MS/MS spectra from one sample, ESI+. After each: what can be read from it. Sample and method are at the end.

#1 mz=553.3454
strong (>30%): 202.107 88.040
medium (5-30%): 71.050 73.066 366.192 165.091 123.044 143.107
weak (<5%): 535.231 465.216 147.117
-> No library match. Ranked ion formulas (unconfirmed): C27H50N2NaO8+ (64% of fragment height). By mass alone: 143.107 C8H15O2+, 123.044 C7H7O2+, 88.040 C3H6NO2+. RT = 15.0 min

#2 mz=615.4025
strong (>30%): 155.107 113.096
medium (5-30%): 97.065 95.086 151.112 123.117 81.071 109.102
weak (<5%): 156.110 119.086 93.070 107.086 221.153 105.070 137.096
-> Ion formula probably C40H55O5+. (p = 0.77). RT = 14.2 min.
Peak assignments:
  155.107 C9H15O2+
  151.112 C10H15O+
  123.117 C9H15+
  119.086 C9H11+
  113.096 C7H13O+
  109.102 C8H13+
  97.065 C6H9O+
  95.086 C7H11+
  93.070 C7H9+
  81.071 C6H9+

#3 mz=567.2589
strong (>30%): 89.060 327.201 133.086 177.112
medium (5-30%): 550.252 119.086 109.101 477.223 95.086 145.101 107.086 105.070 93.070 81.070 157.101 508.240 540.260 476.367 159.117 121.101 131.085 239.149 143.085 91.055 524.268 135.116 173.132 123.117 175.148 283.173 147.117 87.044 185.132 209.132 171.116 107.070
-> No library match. Ranked ion formulas (unconfirmed): C32H39O9+ (77% of fragment height). The first would be C32H38O9 as [M+H]+. If C32H39O9+: main product ions: 239.149 C10H23O6+, 209.132 C16H17+, 185.132 C14H17+, 175.148 C13H19+, 173.132 C13H17+, 159.117 C12H15+, 157.101 C12H13+, 147.117 C11H15+, 145.101 C11H13+, 143.085 C11H11+, 135.116 C10H15+, 131.085 C10H11+, 123.117 C9H15+, 121.101 C9H13+, 119.086 C9H11+, 109.101 C8H13+, 107.086 C8H11+, 107.070 C4H11O3+, 105.070 C8H9+, 95.086 C7H11+, 93.070 C7H9+, 91.055 C7H7+, 87.044 C4H7O2+, 81.070 C6H9+. RT = 13.9 min

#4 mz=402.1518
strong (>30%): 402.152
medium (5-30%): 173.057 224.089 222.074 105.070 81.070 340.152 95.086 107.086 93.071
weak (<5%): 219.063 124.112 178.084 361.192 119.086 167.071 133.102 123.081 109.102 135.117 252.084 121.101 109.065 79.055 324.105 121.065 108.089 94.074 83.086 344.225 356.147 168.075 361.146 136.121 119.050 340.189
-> Ion formula probably C19H25NNaO7+. (p = 0.58). RT = 12.7 min.
Possible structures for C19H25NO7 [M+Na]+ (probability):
  CC(=O)OCC12CCC(C)=CC1OC1C(=NO)C(OC(C)=O)C2(C)C12CO2 0.21
  CC(=O)OCC12CCC(C)=CC1OC1C(N=O)C(OC(C)=O)C2(C)C12CO2 0.05
  none of these 0.74
Peak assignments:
  402.152 C19H25NNaO7+ (precursor)
  356.147 C18H23NNaO5+ (loss of CH2O2)
  340.152 C18H23NNaO4+ (loss of CH2O3)
  252.084 C10H15NNaO5+
  224.089 C9H15NNaO4+
  222.074 C9H13NNaO4+
  219.063 C10H12NaO4+
  178.084 C8H13NNaO2+
  173.057 C9H10NaO2+
  167.071 C9H11O3+
  135.117 C10H15+
  133.102 C10H13+
  124.112 C8H14N+
  123.081 C8H11O+
  121.101 C9H13+
  121.065 C8H9O+
  119.086 C9H11+
  119.050 C8H7O+
  109.102 C8H13+
  109.065 C7H9O+
  107.086 C8H11+
  105.070 C8H9+
  95.086 C7H11+
  93.071 C7H9+
  83.086 C6H11+
  81.070 C6H9+
  79.055 C6H7+

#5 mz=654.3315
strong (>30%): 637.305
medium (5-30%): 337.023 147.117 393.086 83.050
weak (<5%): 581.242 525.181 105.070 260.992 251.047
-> Tentatively CC(C)(C)c1ccc(OP2(=O)OCC3(CO2)COP(=O)(Oc2ccc(C(C)(C)C)cc2C(C)(C)C)OC3)c(C(C)(C)C)c1 (C33H50O8P2, [M+NH4]+). (p = 0.61). RT = 14.2 min.
Possible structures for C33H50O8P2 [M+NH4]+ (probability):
  CC(C)(C)c1ccc(OP2(=O)OCC3(CO2)COP(=O)(Oc2ccc(C(C)(C)C)cc2C(C)(C)C)OC3)c(C(C)(C)C)c1 0.61
  none of these 0.39
Peak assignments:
  637.305 C33H51O8P2+ (loss of NH3)
  525.181 C25H35O8P2+
  393.086 C15H23O8P2+
  337.023 C11H15O8P2+
  260.992 C5H11O8P2+
  147.117 C11H15+
  105.070 C8H9+
  83.050 C5H7O+

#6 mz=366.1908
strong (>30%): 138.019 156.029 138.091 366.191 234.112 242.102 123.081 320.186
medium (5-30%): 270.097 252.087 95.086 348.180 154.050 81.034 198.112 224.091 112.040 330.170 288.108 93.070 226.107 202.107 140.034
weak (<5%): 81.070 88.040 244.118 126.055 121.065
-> Tentatively Harzianic acid, CCCC=CC=CC(O)=C1C(=O)C(CC(O)(C(=O)O)C(C)C)N(C)C1=O or a related isomer (C19H27NO6, [M+H]+). (p = 0.51). RT = 15.7 min.
Possible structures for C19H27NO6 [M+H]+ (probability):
  Harzianic acid, CCCC=CC=CC(O)=C1C(=O)C(CC(O)(C(=O)O)C(C)C)N(C)C1=O 0.27
  none of these 0.73
Peak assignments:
  366.191 C19H28NO6+ (precursor)
  348.180 C19H26NO5+ (loss of H2O)
  330.170 C19H24NO4+ (loss of 2 H2O)
  320.186 C18H26NO4+ (loss of CH2O2)
  270.097 C12H16NO6+ (loss of C7H12)
  252.087 C12H14NO5+
  242.102 C11H16NO5+
  234.112 C13H16NO3+
  226.107 C11H16NO4+
  224.091 C11H14NO4+
  202.107 C9H16NO4+
  198.112 C10H16NO3+
  156.029 C6H6NO4+
  154.050 C7H8NO3+
  140.034 C6H6NO3+
  138.091 C8H12NO+
  138.019 C6H4NO3+
  123.081 C8H11O+
  112.040 C5H6NO2+
  95.086 C7H11+
  93.070 C7H9+
  81.070 C6H9+
  81.034 C5H5O+

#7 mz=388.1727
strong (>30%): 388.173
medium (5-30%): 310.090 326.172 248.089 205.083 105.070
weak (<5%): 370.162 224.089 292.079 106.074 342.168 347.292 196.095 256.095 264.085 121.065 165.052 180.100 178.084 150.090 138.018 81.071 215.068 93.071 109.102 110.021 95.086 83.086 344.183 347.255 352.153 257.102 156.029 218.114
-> Ion formula C19H27NNaO6+; adduct and structure open. (p = 0.97). RT = 14.0 min.
Peak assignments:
  388.173 C19H27NNaO6+ (precursor)
  370.162 C19H25NNaO5+ (loss of H2O)
  342.168 C18H25NNaO4+ (loss of CH2O2)
  326.172 C17H26O6+•
  292.079 C12H15NNaO6+ (loss of C7H12)
  264.085 C11H15NNaO5+
  256.095 C13H15NNaO3+
  248.089 C11H15NNaO4+
  224.089 C9H15NNaO4+
  215.068 C11H12NaO3+
  205.083 C10H14NaO3+
  196.095 C8H15NNaO3+
  180.100 C8H15NNaO2+
  178.084 C8H13NNaO2+
  165.052 C7H10NaO3+
  150.090 C7H13NNaO+
  138.018 C6H4NO3+
  121.065 C8H9O+
  110.021 C3H5NNaO2+
  109.102 C8H13+
  105.070 C8H9+
  95.086 C7H11+
  93.071 C7H9+
  81.071 C6H9+

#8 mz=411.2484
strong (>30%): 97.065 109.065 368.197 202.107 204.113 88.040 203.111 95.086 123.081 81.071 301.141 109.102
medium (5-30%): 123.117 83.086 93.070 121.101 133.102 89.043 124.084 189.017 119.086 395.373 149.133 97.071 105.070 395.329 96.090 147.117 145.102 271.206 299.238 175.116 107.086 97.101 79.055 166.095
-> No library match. No confident formula. By mass alone: 149.133 C11H17+, 147.117 C11H15+, 145.102 C11H13+, 133.102 C10H13+, 123.117 C9H15+, 123.081 C8H11O+, 121.101 C9H13+, 119.086 C9H11+, 109.102 C8H13+, 109.065 C7H9O+, 107.086 C8H11+, 105.070 C8H9+, 97.101 C7H13+, 97.065 C6H9O+, 95.086 C7H11+, 93.070 C7H9+, 88.040 C3H6NO2+, 83.086 C6H11+, 79.055 C6H7+. RT = 14.8 min

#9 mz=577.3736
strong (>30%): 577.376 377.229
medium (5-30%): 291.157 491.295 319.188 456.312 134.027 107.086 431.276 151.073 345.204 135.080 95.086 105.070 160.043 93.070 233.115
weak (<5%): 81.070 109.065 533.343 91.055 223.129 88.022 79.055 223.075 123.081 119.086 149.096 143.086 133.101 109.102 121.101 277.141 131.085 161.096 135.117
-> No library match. No confident formula. By mass alone: 161.096 C11H13O+, 149.096 C10H13O+, 143.086 C11H11+, 135.117 C10H15+, 135.080 C9H11O+, 123.081 C8H11O+, 121.101 C9H13+, 119.086 C9H11+, 109.102 C8H13+, 109.065 C7H9O+, 107.086 C8H11+, 105.070 C8H9+, 95.086 C7H11+, 93.070 C7H9+, 91.055 C7H7+, 81.070 C6H9+, 79.055 C6H7+. RT = 11.2 min

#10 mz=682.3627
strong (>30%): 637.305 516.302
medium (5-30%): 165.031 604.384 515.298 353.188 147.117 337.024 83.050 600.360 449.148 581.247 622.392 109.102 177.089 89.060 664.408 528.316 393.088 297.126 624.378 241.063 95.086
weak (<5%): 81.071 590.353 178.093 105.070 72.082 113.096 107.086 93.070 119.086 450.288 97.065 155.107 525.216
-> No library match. No confident formula. Precursor loses C2H7N to 637.305. By mass alone: 147.117 C11H15+, 109.102 C8H13+, 95.086 C7H11+, 89.060 C4H9O2+, 83.050 C5H7O+. RT = 14.2 min

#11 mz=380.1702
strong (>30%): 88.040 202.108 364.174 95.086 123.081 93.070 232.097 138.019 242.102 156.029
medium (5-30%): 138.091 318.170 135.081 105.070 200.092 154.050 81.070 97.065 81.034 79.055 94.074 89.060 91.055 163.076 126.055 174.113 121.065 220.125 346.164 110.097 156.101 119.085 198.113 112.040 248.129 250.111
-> C19H26NO7+; most likely C19H25NO7 as [M+H]+. No structure assigned. (p = 0.85). RT = 11.8 min.
Peak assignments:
  318.170 C18H24NO4+ (loss of CH2O3)
  248.129 C14H18NO3+
  242.102 C11H16NO5+
  232.097 C13H14NO3+
  220.125 C17H16+•
  202.108 C9H16NO4+
  200.092 C9H14NO4+
  198.113 C10H16NO3+
  174.113 C8H16NO3+
  163.076 C10H11O2+
  156.101 C8H14NO2+
  156.029 C6H6NO4+
  154.050 C7H8NO3+
  138.091 C8H12NO+
  138.019 C6H4NO3+
  135.081 C9H11O+
  126.055 C6H8NO2+
  123.081 C8H11O+
  121.065 C8H9O+
  119.085 C9H11+
  112.040 C5H6NO2+
  110.097 C7H12N+
  105.070 C8H9+
  97.065 C6H9O+
  95.086 C7H11+
  93.070 C7H9+
  91.055 C7H7+
  89.060 C4H9O2+
  88.040 C3H6NO2+
  81.070 C6H9+
  81.034 C5H5O+
  79.055 C6H7+

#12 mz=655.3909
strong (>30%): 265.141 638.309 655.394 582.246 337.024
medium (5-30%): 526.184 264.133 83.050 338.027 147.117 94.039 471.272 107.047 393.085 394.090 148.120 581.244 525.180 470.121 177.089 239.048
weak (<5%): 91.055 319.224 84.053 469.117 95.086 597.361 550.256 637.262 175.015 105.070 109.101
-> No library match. No confident formula. By mass alone: 147.117 C11H15+, 83.050 C5H7O+. RT = 13.5 min

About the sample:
The study covers: Fungi, Bacteria, Eukaryota
Preparation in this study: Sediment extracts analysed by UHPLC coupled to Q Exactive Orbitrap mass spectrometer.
This injection: material: ocean sediment; method: UHPLC Q Exactive Orbitrap
Title: Ocean Sediments
